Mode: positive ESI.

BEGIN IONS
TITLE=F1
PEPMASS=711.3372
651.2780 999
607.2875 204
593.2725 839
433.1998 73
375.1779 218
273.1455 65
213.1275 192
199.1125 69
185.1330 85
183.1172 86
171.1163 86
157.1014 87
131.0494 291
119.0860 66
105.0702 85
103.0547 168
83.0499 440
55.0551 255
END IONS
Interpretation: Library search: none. Formula: undetermined. Low-mass fragments fit 157.1014 C12H13+, 119.0860 C9H11+, 105.0702 C8H9+, 103.0547 C8H7+, 83.0499 C5H7O+. CE 27.5.

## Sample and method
Source given for the study: Melia azedarach
Acquired on: Q Exactive
Title: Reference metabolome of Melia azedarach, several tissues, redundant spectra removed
